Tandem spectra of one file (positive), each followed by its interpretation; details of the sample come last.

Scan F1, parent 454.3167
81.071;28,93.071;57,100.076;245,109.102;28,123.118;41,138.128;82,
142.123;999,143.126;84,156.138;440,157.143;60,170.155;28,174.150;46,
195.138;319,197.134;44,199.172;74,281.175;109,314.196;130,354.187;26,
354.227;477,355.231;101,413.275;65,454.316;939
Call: C25H44NO6+; most likely C25H43NO6 as [M+H]+. No structure assigned. It comes off at 5.1 min.
Assigned peaks: m/z 454.316 C25H44NO6+ (precursor) | m/z 354.227 C19H32NO5+ | m/z 314.196 C16H28NO5+ | m/z 281.175 C16H25O4+ | m/z 195.138 C12H19O2+ | m/z 174.150 C9H20NO2+ | m/z 156.138 C9H18NO+ | m/z 142.123 C8H16NO+ | m/z 138.128 C9H16N+ | m/z 123.118 C9H15+ | m/z 100.076 C5H10NO+ | m/z 93.071 C7H9+

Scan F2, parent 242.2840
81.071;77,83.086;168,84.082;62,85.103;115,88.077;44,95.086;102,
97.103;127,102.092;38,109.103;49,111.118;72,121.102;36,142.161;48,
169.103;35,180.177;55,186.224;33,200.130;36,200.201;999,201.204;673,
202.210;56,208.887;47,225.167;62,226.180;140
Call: Not annotated. It comes off at 5.5 min.

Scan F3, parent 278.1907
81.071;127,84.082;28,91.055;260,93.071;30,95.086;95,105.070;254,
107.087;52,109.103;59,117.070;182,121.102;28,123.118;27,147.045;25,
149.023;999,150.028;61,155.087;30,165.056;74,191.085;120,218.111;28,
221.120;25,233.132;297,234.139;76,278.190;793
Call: Ion formula C20H24N+; adduct and structure open. It comes off at 5.2 min.
Assigned peaks: m/z 278.190 C20H24N+ (precursor) | m/z 233.132 C18H17+ | m/z 191.085 C15H11+ | m/z 117.070 C9H9+ | m/z 105.070 C8H9+ | m/z 95.086 C7H11+ | m/z 91.055 C7H7+ | m/z 81.071 C6H9+

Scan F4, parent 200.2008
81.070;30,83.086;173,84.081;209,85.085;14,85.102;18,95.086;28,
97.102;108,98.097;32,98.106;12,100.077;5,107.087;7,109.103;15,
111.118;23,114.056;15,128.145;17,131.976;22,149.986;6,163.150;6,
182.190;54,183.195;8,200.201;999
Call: C12H26NO+; most likely C12H25NO as [M+H]+. No structure assigned. It comes off at 5.5 min.
Assigned peaks: m/z 200.201 C12H26NO+ (precursor) | m/z 182.190 C12H24N+ | m/z 98.097 C6H12N+ | m/z 97.102 C7H13+ | m/z 95.086 C7H11+ | m/z 84.081 C5H10N+ | m/z 83.086 C6H11+ | m/z 81.070 C6H9+

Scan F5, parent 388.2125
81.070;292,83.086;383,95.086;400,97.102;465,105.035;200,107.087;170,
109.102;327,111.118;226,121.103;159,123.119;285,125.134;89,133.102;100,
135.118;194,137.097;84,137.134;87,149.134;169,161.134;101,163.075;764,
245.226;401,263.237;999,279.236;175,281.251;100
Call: Ion formula C22H30NO5+; adduct and structure open. A better scan would help confirm this. It comes off at 5.3 min.

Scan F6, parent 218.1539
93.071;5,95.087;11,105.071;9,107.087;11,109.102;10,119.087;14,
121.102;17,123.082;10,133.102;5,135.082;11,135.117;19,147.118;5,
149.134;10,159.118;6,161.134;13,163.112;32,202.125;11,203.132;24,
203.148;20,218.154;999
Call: Ion formula probably C14H20NO+. It comes off at 5.4 min.
Assigned peaks: m/z 218.154 C14H20NO+ (precursor) | m/z 163.112 C11H15O+ | m/z 159.118 C12H15+ | m/z 147.118 C11H15+ | m/z 135.117 C10H15+ | m/z 135.082 C9H11O+ | m/z 133.102 C10H13+ | m/z 123.082 C8H11O+ | m/z 121.102 C9H13+ | m/z 109.102 C8H13+ | m/z 107.087 C8H11+ | m/z 105.071 C8H9+ | m/z 93.071 C7H9+

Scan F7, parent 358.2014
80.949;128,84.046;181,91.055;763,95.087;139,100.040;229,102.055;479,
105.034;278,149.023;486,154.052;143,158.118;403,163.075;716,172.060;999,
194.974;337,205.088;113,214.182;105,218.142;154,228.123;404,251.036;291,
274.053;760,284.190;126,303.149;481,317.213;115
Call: Ion formula probably C21H28NO4+. It comes off at 5.4 min.
Assigned peaks: m/z 228.123 C11H18NO4+ | m/z 172.060 C7H10NO4+ | m/z 163.075 C10H11O2+ | m/z 158.118 C8H16NO2+ | m/z 149.023 C8H5O3+ | m/z 105.034 C7H5O+ | m/z 102.055 C4H8NO2+ | m/z 100.040 C4H6NO2+ | m/z 91.055 C7H7+

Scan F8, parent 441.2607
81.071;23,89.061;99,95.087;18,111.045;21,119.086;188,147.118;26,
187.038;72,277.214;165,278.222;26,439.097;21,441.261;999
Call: Ion formula probably C25H38NaO5+. It comes off at 5.2 min.
Assigned peaks: m/z 441.261 C25H38NaO5+ (precursor) | m/z 277.214 C16H30NaO2+ | m/z 187.038 C9H8NaO3+ | m/z 147.118 C11H15+ | m/z 119.086 C9H11+ | m/z 111.045 C6H7O2+ | m/z 81.071 C6H9+

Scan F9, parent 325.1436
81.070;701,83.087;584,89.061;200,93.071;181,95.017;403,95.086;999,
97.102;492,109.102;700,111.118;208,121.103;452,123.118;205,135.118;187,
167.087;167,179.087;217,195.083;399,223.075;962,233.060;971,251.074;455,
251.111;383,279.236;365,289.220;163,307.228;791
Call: Ion formula probably C20H21O4+. Another ion of the same compound would help confirm this. It comes off at 5.3 min.

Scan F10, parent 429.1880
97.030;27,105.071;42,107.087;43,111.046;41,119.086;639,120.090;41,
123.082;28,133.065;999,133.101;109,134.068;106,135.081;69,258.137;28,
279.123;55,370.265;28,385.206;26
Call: Fragments with one fitting formula: 133.101 C10H13+, 119.086 C9H11+. It comes off at 5.1 min.

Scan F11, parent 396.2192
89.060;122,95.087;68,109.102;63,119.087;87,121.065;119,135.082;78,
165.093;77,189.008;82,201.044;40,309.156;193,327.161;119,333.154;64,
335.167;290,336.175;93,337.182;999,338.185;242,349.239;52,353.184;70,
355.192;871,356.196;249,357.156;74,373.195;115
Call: Fragments with one fitting formula: 121.065 C8H9O+, 109.102 C8H13+, 89.060 C4H9O2+. It comes off at 5.5 min.

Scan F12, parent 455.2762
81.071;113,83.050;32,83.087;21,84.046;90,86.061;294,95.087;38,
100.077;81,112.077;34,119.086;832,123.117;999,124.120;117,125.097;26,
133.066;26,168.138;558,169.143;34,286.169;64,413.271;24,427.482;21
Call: Fragments with one fitting formula: 123.117 C9H15+, 119.086 C9H11+, 86.061 C4H8NO+, 81.071 C6H9+. It comes off at 5.2 min.

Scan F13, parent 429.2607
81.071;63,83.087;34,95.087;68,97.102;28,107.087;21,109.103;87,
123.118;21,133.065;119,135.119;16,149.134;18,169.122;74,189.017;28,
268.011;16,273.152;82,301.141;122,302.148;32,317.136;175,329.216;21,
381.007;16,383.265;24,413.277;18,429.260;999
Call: Ion formula probably C24H38NaO5+. It comes off at 5.7 min.
Assigned peaks: m/z 429.260 C24H38NaO5+ (precursor) | m/z 317.136 C16H22NaO5+ | m/z 302.148 C16H23NaO4+• | m/z 301.141 C16H22NaO4+ | m/z 169.122 C10H17O2+ | m/z 133.065 C9H9O+ | m/z 123.118 C9H15+ | m/z 107.087 C8H11+ | m/z 97.102 C7H13+ | m/z 83.087 C6H11+

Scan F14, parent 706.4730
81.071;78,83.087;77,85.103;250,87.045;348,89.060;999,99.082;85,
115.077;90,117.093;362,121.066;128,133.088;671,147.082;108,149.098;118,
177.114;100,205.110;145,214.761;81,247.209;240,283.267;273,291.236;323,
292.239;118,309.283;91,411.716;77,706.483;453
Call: Ion formula probably C36H68NO12+. This spectrum alone may not be enough to confirm it. It comes off at 5.6 min.

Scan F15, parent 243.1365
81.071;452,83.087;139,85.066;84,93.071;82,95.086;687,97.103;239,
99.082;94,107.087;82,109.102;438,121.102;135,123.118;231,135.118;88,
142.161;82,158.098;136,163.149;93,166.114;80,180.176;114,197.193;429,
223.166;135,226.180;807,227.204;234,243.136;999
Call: Fragments with one fitting formula: 135.118 C10H15+, 121.102 C9H13+, 109.102 C8H13+, 95.086 C7H11+, 81.071 C6H9+. It comes off at 5.2 min.

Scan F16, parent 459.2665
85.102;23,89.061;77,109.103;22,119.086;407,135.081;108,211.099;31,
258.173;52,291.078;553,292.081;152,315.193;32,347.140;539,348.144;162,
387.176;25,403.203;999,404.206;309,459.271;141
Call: Fragments with one fitting formula: 135.081 C9H11O+, 119.086 C9H11+. It comes off at 5.4 min.

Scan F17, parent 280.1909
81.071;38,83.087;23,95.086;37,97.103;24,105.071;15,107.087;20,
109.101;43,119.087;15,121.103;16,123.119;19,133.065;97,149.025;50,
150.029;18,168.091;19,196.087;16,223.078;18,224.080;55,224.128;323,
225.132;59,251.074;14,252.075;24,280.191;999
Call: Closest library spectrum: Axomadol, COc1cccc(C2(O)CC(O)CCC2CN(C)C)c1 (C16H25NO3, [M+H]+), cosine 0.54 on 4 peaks; too weak to name it. Tentative formulas, best first: C16H26NO3+ (39% of fragment height). Top candidate: [M+H]+ of C16H25NO3. If C16H26NO3+: main product ions: 224.128 C12H18NO3+, 133.065 C9H9O+, 109.101 C8H13+, 107.087 C8H11+, 95.086 C7H11+, 81.071 C6H9+. Losses from the precursor: C4H8 to 224.128. It comes off at 5.2 min.

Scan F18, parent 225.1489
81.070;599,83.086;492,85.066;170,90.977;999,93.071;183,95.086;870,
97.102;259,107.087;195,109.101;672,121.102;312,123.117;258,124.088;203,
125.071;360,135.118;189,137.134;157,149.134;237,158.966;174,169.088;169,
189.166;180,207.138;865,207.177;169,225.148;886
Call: Ion formula probably C13H21O3+. It comes off at 5.1 min.
Assigned peaks: m/z 225.148 C13H21O3+ (precursor) | m/z 207.138 C13H19O2+ | m/z 123.117 C9H15+ | m/z 121.102 C9H13+ | m/z 109.101 C8H13+ | m/z 97.102 C7H13+ | m/z 95.086 C7H11+ | m/z 83.086 C6H11+ | m/z 81.070 C6H9+

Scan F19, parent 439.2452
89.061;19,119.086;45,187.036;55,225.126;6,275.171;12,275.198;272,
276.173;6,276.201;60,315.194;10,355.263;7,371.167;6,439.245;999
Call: Ion formula probably C25H36NaO5+. It comes off at 5.3 min.
Assigned peaks: m/z 439.245 C25H36NaO5+ (precursor) | m/z 275.198 C16H28NaO2+ | m/z 187.036 C9H8NaO3+ | m/z 119.086 C9H11+

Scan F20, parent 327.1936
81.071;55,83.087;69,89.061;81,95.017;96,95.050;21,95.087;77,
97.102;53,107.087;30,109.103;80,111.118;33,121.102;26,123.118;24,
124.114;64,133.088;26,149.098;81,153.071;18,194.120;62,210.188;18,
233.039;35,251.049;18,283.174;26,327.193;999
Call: Ion formula C19H28NaO3+; adduct and structure open. Another ion of the same compound would help confirm this. It comes off at 5.2 min.

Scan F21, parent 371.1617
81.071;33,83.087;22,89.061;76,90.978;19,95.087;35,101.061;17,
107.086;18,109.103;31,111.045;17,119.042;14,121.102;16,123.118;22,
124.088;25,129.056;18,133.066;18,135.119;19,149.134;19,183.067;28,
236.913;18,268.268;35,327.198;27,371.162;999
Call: Fragments with one fitting formula: 129.056 C6H9O3+, 123.118 C9H15+, 107.086 C8H11+. It comes off at 5.2 min.

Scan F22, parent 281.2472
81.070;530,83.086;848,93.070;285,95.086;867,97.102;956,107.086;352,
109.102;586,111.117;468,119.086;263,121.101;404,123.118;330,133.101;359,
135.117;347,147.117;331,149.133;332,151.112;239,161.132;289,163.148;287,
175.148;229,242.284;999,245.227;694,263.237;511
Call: Ion formula C18H33O2+; adduct and structure open. It comes off at 5.3 min.
Assigned peaks: m/z 245.227 C18H29+ | m/z 163.148 C12H19+ | m/z 151.112 C10H15O+ | m/z 149.133 C11H17+ | m/z 147.117 C11H15+ | m/z 135.117 C10H15+ | m/z 133.101 C10H13+ | m/z 121.101 C9H13+ | m/z 119.086 C9H11+ | m/z 111.117 C8H15+ | m/z 109.102 C8H13+ | m/z 107.086 C8H11+ | m/z 97.102 C7H13+ | m/z 95.086 C7H11+ | m/z 93.070 C7H9+ | m/z 83.086 C6H11+ | m/z 81.070 C6H9+

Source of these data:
Source given for the study: environmental samples
Acquired on: Q Exactive
Preparation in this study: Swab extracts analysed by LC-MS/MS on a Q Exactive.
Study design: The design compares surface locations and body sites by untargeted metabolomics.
Run details: material: car surface swab; area: Driver
Dataset: MS Human habitat Group 3
